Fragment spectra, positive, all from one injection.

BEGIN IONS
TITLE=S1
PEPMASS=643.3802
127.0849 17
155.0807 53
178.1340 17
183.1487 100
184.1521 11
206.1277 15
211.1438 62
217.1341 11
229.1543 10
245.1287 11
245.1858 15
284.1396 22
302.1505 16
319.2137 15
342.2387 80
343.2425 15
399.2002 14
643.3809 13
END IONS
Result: [M+H]+ of C33H50N6O7; a weak lead is CCC(C)C(NC(=O)C1CCCN1C(=O)C(Cc1ccccc1)NC(=O)C1CCCN1C(=O)CN)C(=O)NC(CC(C)C)C(=O)O or something close to it. Likely class: Polypeptides. Estimated probability 0.51. It comes off at 301 s.
Annotated peaks: 155.0807 = C7H11N2O2+; 178.1340 = C10H16N3+; 183.1487 = C10H19N2O+; 206.1277 = C11H16N3O+; 211.1438 = C11H19N2O2+; 217.1341 = C13H17N2O+; 229.1543 = C11H21N2O3+; 245.1287 = C14H17N2O2+; 245.1858 = C12H25N2O3+; 643.3809 = C33H51N6O7+ precursor
Structure candidates for C33H50N6O7 [M+H]+, most likely first: CCC(C)C(NC(=O)C(NC(=O)C1CCCN1C(=O)C(Cc1ccccc1)NC(=O)C1CCCN1C(=O)CN)C(C)CC)C(=O)O, p=9%; CCC(C)C(NC(=O)C1CCCN1C(=O)C(Cc1ccccc1)NC(=O)C1CCCN1C(=O)CN)C(=O)NC(CC(C)C)C(=O)O, p=3%; not listed, p=88%

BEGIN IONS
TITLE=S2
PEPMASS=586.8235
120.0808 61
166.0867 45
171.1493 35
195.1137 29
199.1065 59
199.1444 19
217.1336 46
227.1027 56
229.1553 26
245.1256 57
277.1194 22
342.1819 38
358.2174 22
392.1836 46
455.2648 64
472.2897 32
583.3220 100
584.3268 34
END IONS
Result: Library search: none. No confident formula. By mass alone: 171.1493 C9H19N2O+, 120.0808 C8H10N+. Often a marker: 120.0808 (phenylalanine immonium); isomers are possible. It comes off at 321 s.

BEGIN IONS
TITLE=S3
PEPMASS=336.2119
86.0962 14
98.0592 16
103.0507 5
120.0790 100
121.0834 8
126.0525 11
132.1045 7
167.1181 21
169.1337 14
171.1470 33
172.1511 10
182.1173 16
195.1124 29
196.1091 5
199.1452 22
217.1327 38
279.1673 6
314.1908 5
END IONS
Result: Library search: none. No confident formula. By mass alone: 169.1337 C9H17N2O+, 167.1181 C9H15N2O+, 86.0962 C5H12N+. It comes off at 292 s.

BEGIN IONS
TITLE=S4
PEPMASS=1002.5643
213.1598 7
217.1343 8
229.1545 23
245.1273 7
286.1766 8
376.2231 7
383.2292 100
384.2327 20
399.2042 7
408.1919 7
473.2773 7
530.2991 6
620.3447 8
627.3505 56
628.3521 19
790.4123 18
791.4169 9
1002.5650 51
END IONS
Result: Ion C52H76N9O11+, likely [M+H]+ of C52H75N9O11; structure open. Estimated probability 0.88. It comes off at 317 s.
Annotated peaks: 213.1598 = C11H21N2O2+; 217.1343 = C13H17N2O+; 229.1545 = C11H21N2O3+; 245.1273 = C14H17N2O2+; 1002.5650 = C52H76N9O11+ precursor

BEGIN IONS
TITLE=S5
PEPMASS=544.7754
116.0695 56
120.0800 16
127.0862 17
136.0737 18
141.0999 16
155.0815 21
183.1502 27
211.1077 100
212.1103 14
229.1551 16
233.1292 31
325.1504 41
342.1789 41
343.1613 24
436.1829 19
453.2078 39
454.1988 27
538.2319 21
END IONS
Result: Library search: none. No confident formula. By mass alone: 120.0800 C8H10N+, 116.0695 C5H10NO2+. Often a marker: 120.0800 (phenylalanine immonium); isomers are possible. It comes off at 313 s.

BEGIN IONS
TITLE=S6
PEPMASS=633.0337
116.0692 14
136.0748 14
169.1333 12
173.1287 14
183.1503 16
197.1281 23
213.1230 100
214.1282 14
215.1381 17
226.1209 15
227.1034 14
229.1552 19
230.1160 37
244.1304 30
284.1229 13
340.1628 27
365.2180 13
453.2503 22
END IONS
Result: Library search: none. No confident formula. By mass alone: 116.0692 C5H10NO2+. It comes off at 293 s.

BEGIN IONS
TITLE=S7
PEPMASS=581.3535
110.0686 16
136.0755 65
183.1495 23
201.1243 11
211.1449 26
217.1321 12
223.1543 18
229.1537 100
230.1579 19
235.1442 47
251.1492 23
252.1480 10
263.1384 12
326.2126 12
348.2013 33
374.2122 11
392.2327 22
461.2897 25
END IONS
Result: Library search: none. No confident formula. It comes off at 328 s.

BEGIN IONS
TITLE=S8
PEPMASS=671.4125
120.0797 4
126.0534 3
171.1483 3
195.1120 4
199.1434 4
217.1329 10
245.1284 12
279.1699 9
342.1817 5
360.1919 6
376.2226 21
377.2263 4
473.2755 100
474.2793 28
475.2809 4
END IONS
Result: [M+H]+ of C35H54N6O7; a weak lead is CC(C)CC(NC(=O)C(Cc1ccccc1)NC(=O)C1CCCN1C(=O)C1CCCN1C(=O)C(NC(=O)C(N)C(C)C)C(C)C)C(=O)O or something close to it. Likely class: Polypeptides. Estimated probability 0.58. It comes off at 292 s.
Annotated peaks: 120.0797 = C8H10N+; 195.1120 = C10H15N2O2+; 217.1329 = C13H17N2O+; 245.1284 = C14H17N2O2+; 279.1699 = C15H23N2O3+; 473.2755 = C25H37N4O5+
Structure candidates for C35H54N6O7 [M+H]+, most likely first: CC(C)CC(NC(=O)C(Cc1ccccc1)NC(=O)C1CCCN1C(=O)C1CCCN1C(=O)C(NC(=O)C(N)C(C)C)C(C)C)C(=O)O, p=58%; CCC(C)C(NC(=O)C(Cc1ccccc1)NC(=O)C1CCCN1C(=O)C1CCCN1C(=O)C(NC(=O)C(N)C(C)C)C(C)C)C(=O)O (in silico), p=5%; not listed, p=37%

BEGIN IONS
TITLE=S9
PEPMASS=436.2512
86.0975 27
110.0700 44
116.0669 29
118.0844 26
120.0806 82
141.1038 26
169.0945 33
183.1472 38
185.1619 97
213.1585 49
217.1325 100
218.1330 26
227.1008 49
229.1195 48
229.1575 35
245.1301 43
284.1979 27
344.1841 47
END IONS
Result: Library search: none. No confident formula. By mass alone: 120.0806 C8H10N+, 118.0844 C5H12NO2+. Often a marker: 120.0806 (phenylalanine immonium); isomers are possible. It comes off at 288 s.

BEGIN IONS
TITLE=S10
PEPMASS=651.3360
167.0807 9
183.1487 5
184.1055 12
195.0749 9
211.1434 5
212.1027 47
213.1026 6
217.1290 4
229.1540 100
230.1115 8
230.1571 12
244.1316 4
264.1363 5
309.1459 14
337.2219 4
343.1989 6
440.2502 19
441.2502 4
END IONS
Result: Ion C30H47N6O10+, likely [M+H]+ of C30H46N6O10; structure open. A better scan would help confirm this. Estimated probability 0.86. It comes off at 289 s.
Annotated peaks: 167.0807 = C8H11N2O2+; 183.1487 = C10H19N2O+; 195.0749 = C9H11N2O3+; 211.1434 = C11H19N2O2+; 212.1027 = C9H14N3O3+; 213.1026 = C13H13N2O+; 229.1540 = C11H21N2O3+; 230.1115 = C9H16N3O4+; 264.1363 = C18H18NO+; 343.1989 = C20H27N2O3+

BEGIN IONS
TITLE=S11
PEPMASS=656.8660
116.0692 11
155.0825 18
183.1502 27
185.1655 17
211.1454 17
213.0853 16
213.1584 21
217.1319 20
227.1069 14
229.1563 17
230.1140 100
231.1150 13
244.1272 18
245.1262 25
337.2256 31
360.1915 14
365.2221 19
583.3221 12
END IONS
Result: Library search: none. No confident formula. By mass alone: 116.0692 C5H10NO2+. It comes off at 307 s.

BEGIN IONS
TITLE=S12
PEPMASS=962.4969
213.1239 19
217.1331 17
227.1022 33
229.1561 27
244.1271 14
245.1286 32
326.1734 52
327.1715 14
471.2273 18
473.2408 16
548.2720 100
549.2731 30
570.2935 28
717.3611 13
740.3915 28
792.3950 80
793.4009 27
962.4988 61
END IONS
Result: Ion C48H68N9O12+, likely [M+H]+ of C48H67N9O12; structure open. Estimated probability 0.82. It comes off at 302 s.
Annotated peaks: 213.1239 = C10H17N2O3+; 217.1331 = C13H17N2O+; 962.4988 = C48H68N9O12+ precursor
Structure candidates for C48H67N9O12 [M+H]+, most likely first: CC(NC(=O)C(N)C(C)C)C(=O)N1CCCC1C(=O)NC(Cc1ccccc1)C(=O)N1CCCC1C(=O)NC(CCC(=O)O)C(=O)NC(C(=O)NC(Cc1ccccc1)C(=O)NCC(=O)O)C(C)C (in silico), p=14%; not listed, p=86%

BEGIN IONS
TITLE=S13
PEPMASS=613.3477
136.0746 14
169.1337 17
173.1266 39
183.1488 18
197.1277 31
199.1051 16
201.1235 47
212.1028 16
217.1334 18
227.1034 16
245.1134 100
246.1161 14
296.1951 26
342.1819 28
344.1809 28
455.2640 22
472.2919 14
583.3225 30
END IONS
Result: Best ion formula, uncertain: C29H49N4O10+. Estimated probability 0.51. It comes off at 307 s.
Annotated peaks: 136.0746 = C8H10NO+; 169.1337 = C9H17N2O+; 173.1266 = C8H17N2O2+; 183.1488 = C10H19N2O+; 197.1277 = C10H17N2O2+; 199.1051 = C9H15N2O3+; 201.1235 = C9H17N2O3+; 212.1028 = C9H14N3O3+; 217.1334 = C13H17N2O+; 245.1134 = C10H17N2O5+; 296.1951 = C15H26N3O3+; 455.2640 = C24H39O8+

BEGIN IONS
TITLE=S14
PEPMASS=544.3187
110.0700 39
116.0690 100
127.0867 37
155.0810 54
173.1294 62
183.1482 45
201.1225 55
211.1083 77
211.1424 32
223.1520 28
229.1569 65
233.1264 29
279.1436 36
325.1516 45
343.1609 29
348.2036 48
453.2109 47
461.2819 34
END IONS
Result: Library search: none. Ranked ion formulas (unconfirmed): C30H46N3O4S+, score 0.09. By mass alone: 116.0690 C5H10NO2+. It comes off at 321 s.

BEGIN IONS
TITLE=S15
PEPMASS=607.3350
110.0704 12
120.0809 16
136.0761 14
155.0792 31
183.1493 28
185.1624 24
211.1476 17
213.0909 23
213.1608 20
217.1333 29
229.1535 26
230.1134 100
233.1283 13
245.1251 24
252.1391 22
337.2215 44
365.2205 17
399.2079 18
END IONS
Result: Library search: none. No confident formula. By mass alone: 136.0761 C8H10NO+, 120.0809 C8H10N+. Often a marker: 120.0809 (phenylalanine immonium); isomers are possible. It comes off at 301 s.

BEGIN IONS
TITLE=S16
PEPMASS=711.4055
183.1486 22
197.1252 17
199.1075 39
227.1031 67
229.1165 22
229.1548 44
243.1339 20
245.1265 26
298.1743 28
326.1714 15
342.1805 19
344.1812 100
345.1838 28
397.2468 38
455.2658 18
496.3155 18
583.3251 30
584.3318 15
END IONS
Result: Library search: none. No confident formula. It comes off at 327 s.

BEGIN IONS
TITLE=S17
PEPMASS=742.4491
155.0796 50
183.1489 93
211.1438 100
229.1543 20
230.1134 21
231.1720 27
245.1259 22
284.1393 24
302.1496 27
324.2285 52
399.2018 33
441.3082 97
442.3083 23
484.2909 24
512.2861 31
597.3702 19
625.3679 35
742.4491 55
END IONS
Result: [M+H]+ of C38H59N7O8; a weak lead is CCC(C)C(NC(=O)C(NC(=O)C1CCCN1C(=O)C(Cc1ccccc1)NC(=O)C1CCCN1C(=O)CN)C(C)CC)C(=O)NC(C(=O)O)C(C)C or something close to it. Likely class: Polypeptides. Estimated probability 0.52. It comes off at 313 s.
Annotated peaks: 183.1489 = C10H19N2O+; 211.1438 = C11H19N2O2+; 229.1543 = C11H21N2O3+; 231.1720 = C16H23O+; 302.1496 = C16H20N3O3+; 512.2861 = C27H38N5O5+; 597.3702 = C32H49N6O5+; 742.4491 = C38H60N7O8+ precursor
Structure candidates for C38H59N7O8 [M+H]+, most likely first: CCC(C)C(NC(=O)C(NC(=O)C1CCCN1C(=O)C(Cc1ccccc1)NC(=O)C1CCCN1C(=O)CN)C(C)CC)C(=O)NC(C(=O)O)C(C)C, p=42%; CCC(C)C(NC(=O)C1CCCN1C(=O)C(Cc1ccccc1)NC(=O)C1CCCN1C(=O)CN)C(=O)NC(CC(C)C)C(=O)NC(C(=O)O)C(C)C, p=12%; not listed, p=46%

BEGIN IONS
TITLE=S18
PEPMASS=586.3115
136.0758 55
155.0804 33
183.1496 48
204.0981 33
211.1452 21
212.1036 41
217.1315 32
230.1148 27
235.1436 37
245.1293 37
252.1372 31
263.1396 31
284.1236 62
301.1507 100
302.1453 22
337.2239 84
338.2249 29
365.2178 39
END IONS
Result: Best ion formula, uncertain: C26H44N5O10+. The call may need more than this one scan. Estimated probability 0.53. It comes off at 286 s.
Annotated peaks: 136.0758 = C8H10NO+; 155.0804 = C7H11N2O2+; 183.1496 = C10H19N2O+; 211.1452 = C16H19+; 217.1315 = C13H17N2O+; 235.1436 = C13H19N2O2+; 252.1372 = C17H18NO+; 284.1236 = C12H18N3O5+; 337.2239 = C17H29N4O3+

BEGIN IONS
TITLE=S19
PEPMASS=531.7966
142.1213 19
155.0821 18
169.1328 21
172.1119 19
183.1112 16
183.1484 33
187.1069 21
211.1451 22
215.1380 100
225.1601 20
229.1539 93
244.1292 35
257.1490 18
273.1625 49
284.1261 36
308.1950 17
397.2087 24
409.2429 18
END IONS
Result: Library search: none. No confident formula. By mass alone: 172.1119 C12H14N+. It comes off at 295 s.

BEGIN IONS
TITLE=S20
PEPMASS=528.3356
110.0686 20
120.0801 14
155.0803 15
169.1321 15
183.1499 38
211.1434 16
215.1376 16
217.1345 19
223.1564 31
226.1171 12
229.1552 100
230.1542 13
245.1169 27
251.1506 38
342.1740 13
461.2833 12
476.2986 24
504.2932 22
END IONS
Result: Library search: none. No confident formula. By mass alone: 120.0801 C8H10N+. It comes off at 312 s.

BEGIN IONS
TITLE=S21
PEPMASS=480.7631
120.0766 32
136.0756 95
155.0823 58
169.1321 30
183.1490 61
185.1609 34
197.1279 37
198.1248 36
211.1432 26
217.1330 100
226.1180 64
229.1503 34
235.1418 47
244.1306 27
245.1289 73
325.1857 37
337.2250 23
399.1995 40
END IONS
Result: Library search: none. No confident formula. It comes off at 290 s.

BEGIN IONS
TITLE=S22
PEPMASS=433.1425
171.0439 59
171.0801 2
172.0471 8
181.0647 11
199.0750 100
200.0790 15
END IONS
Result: Likely CCOc1ccc2ccccc2c1C(=O)NC(C(=O)O)C1NC(C(=O)O)C(C)(C)S1 (C21H24N2O6S, [M+H]+). Estimated probability 0.70. It comes off at 324 s.
Structure candidates for C21H24N2O6S [M+H]+, most likely first: CCOc1ccc2ccccc2c1C(=O)NC(C(=O)O)C1NC(C(=O)O)C(C)(C)S1, p=70%; not listed, p=30%

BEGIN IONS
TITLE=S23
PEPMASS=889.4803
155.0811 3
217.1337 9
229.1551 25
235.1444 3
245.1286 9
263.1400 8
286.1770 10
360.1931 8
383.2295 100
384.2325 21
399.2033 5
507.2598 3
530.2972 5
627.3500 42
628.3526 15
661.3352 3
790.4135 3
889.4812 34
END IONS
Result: [M+H]+ of C46H64N8O10; a weak lead is CCC(C)C(NC(=O)C1CCCN1C(=O)CNC(=O)C1CCCN1C(=O)C(Cc1ccccc1)NC(=O)C1CCCN1C(=O)C(Cc1ccc(O)cc1)NC(=O)C(N)C(C)C)C(=O)O or something close to it. Likely class: Carboxylic acids and derivatives. Estimated probability 0.51. It comes off at 294 s.
Annotated peaks: 217.1337 = C13H17N2O+; 229.1551 = C11H21N2O3+; 889.4812 = C46H65N8O10+ precursor
Structure candidates for C46H64N8O10 [M+H]+, most likely first: CCC(C)C(NC(=O)C1CCCN1C(=O)CNC(=O)C1CCCN1C(=O)C(Cc1ccccc1)NC(=O)C1CCCN1C(=O)C(Cc1ccc(O)cc1)NC(=O)C(N)C(C)C)C(=O)O, p=38%; not listed, p=62%

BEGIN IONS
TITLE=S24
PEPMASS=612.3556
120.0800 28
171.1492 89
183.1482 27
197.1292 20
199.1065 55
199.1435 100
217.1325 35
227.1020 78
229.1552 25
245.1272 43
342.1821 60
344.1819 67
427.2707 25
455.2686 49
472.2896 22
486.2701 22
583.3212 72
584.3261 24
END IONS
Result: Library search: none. No confident formula. By mass alone: 120.0800 C8H10N+. Often a marker: 120.0800 (phenylalanine immonium); isomers are possible. It comes off at 319 s.

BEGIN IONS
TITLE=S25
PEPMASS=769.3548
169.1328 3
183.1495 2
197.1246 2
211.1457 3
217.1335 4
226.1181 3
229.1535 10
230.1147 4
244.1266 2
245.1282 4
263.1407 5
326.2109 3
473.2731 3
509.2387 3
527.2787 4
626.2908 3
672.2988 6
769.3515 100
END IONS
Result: Ion C39H50N6NaO9+, likely [M+Na]+ of C39H50N6O9; structure open. Likely class: Polypeptides. This ion alone may not settle the call. Estimated probability 0.88. It comes off at 320 s.
Annotated peaks: 169.1328 = C9H17N2O+; 183.1495 = C10H19N2O+; 217.1335 = C13H17N2O+; 326.2109 = C21H28NO2+; 769.3515 = C39H50N6NaO9+ precursor

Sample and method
Organism: Staphylococcus aureus
Mass spectrometer: impact
Study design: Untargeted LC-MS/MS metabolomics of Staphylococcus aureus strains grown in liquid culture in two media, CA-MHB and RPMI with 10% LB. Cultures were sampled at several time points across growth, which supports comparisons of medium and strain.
Method: positive polarity, MS2
Medium: CA-MHB
Strain: D712
Time: 5.25 h
Title: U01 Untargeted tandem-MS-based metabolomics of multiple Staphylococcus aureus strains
